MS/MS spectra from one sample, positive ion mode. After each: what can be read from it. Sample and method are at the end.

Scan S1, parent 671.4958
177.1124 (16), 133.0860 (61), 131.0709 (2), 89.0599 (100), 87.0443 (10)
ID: Tentative composition C34H71O12+. Class: Organooxygen compounds. Elutes at 5.5 min.
Peak assignments: m/z 177.1124 C8H17O4+; m/z 133.0860 C6H13O3+; m/z 89.0599 C4H9O2+; m/z 87.0443 C4H7O2+

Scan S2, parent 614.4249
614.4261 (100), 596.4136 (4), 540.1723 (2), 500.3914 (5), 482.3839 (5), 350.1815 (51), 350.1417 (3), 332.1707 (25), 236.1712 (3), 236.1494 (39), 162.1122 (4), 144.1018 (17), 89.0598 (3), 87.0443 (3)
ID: Candidate ion formulas, none certain: C31H61NNaO9+ 0.32. Losses from the precursor: C5H8O4 to 482.3839. By mass alone: 89.0598 C4H9O2+, 87.0443 C4H7O2+. Elutes at 5.5 min.

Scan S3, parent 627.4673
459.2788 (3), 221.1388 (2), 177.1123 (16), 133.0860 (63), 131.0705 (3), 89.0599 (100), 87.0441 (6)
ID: [M+H]+ of C32H66O11; a weak lead is CCCCCCCCCCCCOCCOCCOCCOCCOCCOCCOCCOCCOCCOCCO or something close to it. Class: Organooxygen compounds. Elutes at 5.5 min.
Candidates for C32H66O11 [M+H]+, with the chance of each: CCCCCCCCCCCCOCCOCCOCCOCCOCCOCCOCCOCCOCCOCCO (54%); none of these (46%)
Peak assignments: m/z 177.1123 C8H17O4+; m/z 133.0860 C6H13O3+; m/z 89.0599 C4H9O2+; m/z 87.0441 C4H7O2+

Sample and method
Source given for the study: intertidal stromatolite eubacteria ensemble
Acquired on: Q Exactive
Preparation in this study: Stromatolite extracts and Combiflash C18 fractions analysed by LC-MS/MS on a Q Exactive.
Setting: intertidal pool
Study: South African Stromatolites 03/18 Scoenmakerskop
